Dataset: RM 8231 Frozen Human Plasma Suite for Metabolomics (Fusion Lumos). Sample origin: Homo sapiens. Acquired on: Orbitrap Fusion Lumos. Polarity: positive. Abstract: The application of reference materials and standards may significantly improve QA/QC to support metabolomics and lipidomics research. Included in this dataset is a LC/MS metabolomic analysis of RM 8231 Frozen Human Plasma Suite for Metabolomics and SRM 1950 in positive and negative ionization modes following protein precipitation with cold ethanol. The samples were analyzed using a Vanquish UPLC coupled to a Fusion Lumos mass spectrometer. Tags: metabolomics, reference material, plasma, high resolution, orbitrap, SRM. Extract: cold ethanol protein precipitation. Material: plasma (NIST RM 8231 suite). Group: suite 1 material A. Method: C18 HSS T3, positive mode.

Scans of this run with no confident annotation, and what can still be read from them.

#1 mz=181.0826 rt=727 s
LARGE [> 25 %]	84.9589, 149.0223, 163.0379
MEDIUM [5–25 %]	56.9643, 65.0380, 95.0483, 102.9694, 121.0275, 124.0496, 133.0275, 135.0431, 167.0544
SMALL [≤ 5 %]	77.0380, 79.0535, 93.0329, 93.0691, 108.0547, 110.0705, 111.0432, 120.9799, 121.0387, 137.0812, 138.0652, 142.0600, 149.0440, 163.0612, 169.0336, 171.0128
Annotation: Small ions: 124.0496 C5H6N3O+. Formula: undetermined. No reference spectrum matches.

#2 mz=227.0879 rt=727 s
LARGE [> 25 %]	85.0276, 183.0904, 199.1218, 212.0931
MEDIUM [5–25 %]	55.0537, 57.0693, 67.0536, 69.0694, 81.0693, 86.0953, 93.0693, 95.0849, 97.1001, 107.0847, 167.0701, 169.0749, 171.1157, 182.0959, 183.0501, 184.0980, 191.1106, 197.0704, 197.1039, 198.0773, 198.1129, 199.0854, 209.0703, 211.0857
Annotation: Best ion formula, uncertain: C9H16NaO5+.

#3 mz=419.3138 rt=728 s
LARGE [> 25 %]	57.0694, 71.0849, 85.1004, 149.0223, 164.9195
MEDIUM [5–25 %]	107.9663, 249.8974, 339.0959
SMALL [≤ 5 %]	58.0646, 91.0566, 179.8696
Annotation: Candidate ion formulas, none certain: C26H43O4+, score 0.70. If right, neutral C26H42O4, [M+H]+. Assuming C26H43O4+: assigned ions: 149.0223 C8H5O3+, 85.1004 C6H13+, 71.0849 C5H11+, 57.0694 C4H9+. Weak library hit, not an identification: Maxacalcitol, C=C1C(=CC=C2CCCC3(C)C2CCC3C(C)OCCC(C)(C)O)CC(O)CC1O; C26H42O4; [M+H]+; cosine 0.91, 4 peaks.

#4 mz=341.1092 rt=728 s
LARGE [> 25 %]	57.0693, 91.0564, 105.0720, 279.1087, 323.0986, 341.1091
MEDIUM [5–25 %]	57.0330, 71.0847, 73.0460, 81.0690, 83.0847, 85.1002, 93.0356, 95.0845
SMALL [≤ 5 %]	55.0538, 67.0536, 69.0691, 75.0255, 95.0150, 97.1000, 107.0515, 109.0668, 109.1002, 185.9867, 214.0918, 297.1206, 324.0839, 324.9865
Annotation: Composition C16H18N2NaO5+; not identified further. Another ion of the same compound would help confirm this. (p = 0.96).
Annotated peaks: 57.0330 C3H5O+ | 57.0693 C4H9+ | 69.0691 C5H9+ | 71.0847 C5H11+ | 81.0690 C6H9+ | 83.0847 C6H11+ | 85.1002 C6H13+ | 95.0845 C7H11+ | 279.1087 C15H16N2NaO2+ loss of CH2O3 | 323.0986 C16H16N2NaO4+ loss of H2O | 341.1091 C16H18N2NaO5+ precursor

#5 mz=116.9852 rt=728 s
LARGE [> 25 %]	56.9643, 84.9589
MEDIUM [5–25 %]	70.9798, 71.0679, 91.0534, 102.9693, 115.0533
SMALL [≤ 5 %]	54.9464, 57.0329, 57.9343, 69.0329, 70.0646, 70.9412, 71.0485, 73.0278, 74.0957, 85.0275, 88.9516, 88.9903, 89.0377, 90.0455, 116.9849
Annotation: Reads as inorganic or metal-containing ion. (p = 0.80)

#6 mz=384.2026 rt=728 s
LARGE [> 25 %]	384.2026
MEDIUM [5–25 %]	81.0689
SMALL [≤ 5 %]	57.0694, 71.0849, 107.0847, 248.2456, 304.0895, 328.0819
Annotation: Small ions: 107.0847 C8H11+, 81.0689 C6H9+, 71.0849 C5H11+, 57.0694 C4H9+. Formula: undetermined. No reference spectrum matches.

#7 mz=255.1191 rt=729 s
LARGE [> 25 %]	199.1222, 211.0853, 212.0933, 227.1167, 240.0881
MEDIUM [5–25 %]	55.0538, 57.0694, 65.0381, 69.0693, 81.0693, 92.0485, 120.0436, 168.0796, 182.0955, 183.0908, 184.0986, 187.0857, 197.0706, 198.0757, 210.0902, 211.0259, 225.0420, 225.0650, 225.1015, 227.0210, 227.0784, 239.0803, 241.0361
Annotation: Reads as calcium adduct ion (CaC11H23N2S+). (p = 0.53)

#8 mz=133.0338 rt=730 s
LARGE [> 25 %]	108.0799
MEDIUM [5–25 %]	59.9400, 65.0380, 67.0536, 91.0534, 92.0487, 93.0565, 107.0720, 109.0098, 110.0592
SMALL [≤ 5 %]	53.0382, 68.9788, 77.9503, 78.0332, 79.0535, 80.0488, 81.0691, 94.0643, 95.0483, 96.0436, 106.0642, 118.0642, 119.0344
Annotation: Reads as magnesium adduct ion (MgC3H9O4+). This scan alone may not settle the call. (p = 0.95)

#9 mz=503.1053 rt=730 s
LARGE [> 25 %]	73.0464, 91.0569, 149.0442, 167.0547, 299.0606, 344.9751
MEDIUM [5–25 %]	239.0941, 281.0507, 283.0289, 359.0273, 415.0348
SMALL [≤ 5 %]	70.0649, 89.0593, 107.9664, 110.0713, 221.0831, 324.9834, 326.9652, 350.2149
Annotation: Reads as siloxane background ion. (p = 0.95)

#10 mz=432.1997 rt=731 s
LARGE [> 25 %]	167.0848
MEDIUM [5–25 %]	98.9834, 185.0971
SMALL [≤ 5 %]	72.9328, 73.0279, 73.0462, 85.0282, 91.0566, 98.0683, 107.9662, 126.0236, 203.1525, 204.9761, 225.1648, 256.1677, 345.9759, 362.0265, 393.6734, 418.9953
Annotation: Likely Diphenhydramine N-glucuronide, C[N+](C)(CCOC(c1ccccc1)c1ccccc1)C1OC(C(=O)O)C(O)C(O)C1O or a close isomer (C23H30NO7, [M]+). (p = 0.76).
Chance of each structure for C23H30NO7 [M+H]+: Diphenhydramine N-glucuronide, C[N+](C)(CCOC(c1ccccc1)c1ccccc1)C1OC(C(=O)O)C(O)C(O)C1O (0.30) | something else (0.70)
Annotated peaks: 167.0848 C13H11+

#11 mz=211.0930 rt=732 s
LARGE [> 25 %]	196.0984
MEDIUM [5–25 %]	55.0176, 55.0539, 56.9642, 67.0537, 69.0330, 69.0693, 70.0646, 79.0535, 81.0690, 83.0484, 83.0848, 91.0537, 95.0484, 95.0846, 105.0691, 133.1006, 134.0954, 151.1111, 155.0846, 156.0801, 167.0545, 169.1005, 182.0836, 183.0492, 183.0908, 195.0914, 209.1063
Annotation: Small ions: 134.0954 C9H12N+, 95.0846 C7H11+, 83.0848 C6H11+, 83.0484 C5H7O+, 81.0690 C6H9+, 70.0646 C4H8N+, 69.0693 C5H9+, 69.0330 C4H5O+, 67.0537 C5H7+, 55.0539 C4H7+, 55.0176 C3H3O+. Often a marker: 70.0646 (proline immonium); isomers are possible. Formula: undetermined. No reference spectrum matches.

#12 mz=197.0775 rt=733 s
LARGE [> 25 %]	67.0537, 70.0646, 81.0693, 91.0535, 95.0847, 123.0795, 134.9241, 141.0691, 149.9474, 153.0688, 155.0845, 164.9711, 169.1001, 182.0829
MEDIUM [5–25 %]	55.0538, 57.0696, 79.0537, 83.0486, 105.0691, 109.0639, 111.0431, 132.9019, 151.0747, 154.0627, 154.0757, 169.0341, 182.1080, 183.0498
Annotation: Small ions: 95.0847 C7H11+, 83.0486 C5H7O+, 81.0693 C6H9+, 67.0537 C5H7+, 57.0696 C4H9+, 55.0538 C4H7+. Formula: undetermined. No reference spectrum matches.

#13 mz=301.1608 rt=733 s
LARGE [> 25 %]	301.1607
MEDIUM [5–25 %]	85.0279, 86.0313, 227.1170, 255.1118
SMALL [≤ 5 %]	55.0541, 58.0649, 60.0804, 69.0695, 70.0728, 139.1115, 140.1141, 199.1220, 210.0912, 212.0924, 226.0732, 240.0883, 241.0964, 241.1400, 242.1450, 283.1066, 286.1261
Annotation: Small ions: 85.0279 C4H5O2+, 69.0695 C5H9+, 60.0804 C3H10N+, 58.0649 C3H8N+. Often a marker: 85.0279 (the acylcarnitine marker); isomers are possible. Formula: undetermined. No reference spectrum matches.

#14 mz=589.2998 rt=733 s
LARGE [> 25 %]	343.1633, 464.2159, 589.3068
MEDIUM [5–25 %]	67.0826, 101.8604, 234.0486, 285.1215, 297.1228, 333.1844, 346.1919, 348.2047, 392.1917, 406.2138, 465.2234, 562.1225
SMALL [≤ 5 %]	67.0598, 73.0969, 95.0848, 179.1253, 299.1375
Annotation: Tentatively C=CC1=C(C)C(CC2=NC(=Cc3[nH]c(CC4NC(=O)C(C)=C4CC)c(C)c3CCC(=O)O)C(CCC(=O)O)=C2C)NC1=O (C33H40N4O6, [M+H]+). Likely class: Tetrapyrroles and derivatives. (p = 0.52).
Chance of each structure for C33H40N4O6 [M+H]+: C=CC1=C(C)C(CC2=NC(=Cc3[nH]c(CC4NC(=O)C(C)=C4CC)c(C)c3CCC(=O)O)C(CCC(=O)O)=C2C)NC1=O (0.52) | something else (0.48)
Annotated peaks: 95.0848 C7H11+ | 234.0486 C10H8N3O4+ | 285.1215 C16H17N2O3+ | 299.1375 C17H19N2O3+ | 343.1633 C19H23N2O4+ | 348.2047 C22H26N3O+ | 406.2138 C29H28NO+ | 465.2234 C28H33O6+

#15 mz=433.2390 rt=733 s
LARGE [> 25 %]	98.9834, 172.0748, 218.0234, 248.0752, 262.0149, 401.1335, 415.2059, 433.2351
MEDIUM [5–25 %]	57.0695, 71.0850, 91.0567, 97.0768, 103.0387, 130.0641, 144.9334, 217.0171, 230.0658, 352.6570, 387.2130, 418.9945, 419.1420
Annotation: Small ions: 130.0641 C9H8N+, 103.0387 C4H7O3+, 71.0850 C5H11+, 57.0695 C4H9+. Often a marker: 130.0641 (indole methylene); isomers are possible. Formula: undetermined. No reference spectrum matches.

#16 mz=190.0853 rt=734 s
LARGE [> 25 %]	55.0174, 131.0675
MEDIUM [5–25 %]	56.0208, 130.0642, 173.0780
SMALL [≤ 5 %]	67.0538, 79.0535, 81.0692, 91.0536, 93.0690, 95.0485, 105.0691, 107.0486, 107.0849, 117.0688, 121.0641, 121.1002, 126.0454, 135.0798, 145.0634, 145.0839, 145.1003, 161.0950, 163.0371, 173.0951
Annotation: Composition C11H12NO2+; not identified further. May be an in-source fragment. Some main peaks are unassigned, so the spectrum may be mixed.

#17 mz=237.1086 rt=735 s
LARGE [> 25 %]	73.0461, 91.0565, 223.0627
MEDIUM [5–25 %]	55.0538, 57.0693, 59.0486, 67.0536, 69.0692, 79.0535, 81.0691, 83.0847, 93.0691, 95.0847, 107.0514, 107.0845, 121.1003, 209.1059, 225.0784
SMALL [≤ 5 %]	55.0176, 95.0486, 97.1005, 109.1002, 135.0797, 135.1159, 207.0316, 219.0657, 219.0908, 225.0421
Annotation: Reads as siloxane background ion. (p = 0.95)

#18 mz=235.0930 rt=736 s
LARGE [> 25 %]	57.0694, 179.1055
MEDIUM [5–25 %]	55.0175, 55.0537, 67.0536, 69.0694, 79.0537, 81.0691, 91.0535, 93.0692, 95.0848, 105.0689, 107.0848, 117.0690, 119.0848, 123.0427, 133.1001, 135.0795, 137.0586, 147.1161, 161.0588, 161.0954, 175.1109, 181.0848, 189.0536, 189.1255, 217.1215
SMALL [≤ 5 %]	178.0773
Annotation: Best ion formula, uncertain: C11H16NaO4+. (p = 0.54).
Annotated peaks: 55.0175 C3H3O+ | 55.0537 C4H7+ | 57.0694 C4H9+ | 67.0536 C5H7+ | 69.0694 C5H9+ | 79.0537 C6H7+ | 81.0691 C6H9+ | 91.0535 C7H7+ | 93.0692 C7H9+ | 95.0848 C7H11+ | 105.0689 C8H9+ | 107.0848 C8H11+ | 117.0690 C9H9+ | 119.0848 C9H11+ | 123.0427 C7H7O2+ | 133.1001 C10H13+ | 135.0795 C9H11O+ | 137.0586 C8H9O2+ loss of C3H7NaO2 | 161.0588 C10H9O2+ loss of CH7NaO2 | 161.0954 C11H13O+ loss of H3NaO3 | 181.0848 C10H13O3+ loss of CH3NaO

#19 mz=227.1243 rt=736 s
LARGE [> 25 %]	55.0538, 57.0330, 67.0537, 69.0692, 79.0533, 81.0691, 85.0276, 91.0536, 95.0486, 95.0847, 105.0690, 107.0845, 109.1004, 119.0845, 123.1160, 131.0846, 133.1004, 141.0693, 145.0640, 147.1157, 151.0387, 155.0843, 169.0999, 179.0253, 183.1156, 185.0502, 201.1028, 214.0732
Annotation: Likely formula C10H20O4 ([M+Na]+, ion C10H20NaO4+). This scan alone may not settle the call. (p = 0.72).
Annotated peaks: 55.0538 C4H7+ | 57.0330 C3H5O+ | 67.0537 C5H7+ | 69.0692 C5H9+ | 79.0533 C6H7+ | 81.0691 C6H9+ | 85.0276 C4H5O2+ | 91.0536 C7H7+ | 95.0486 C6H7O+ | 95.0847 C7H11+ | 105.0690 C8H9+ | 107.0845 C8H11+ | 109.1004 C8H13+ | 119.0845 C9H11+ | 123.1160 C9H15+ | 131.0846 C10H11+ loss of H9NaO4 | 133.1004 C10H13+ loss of H7NaO4
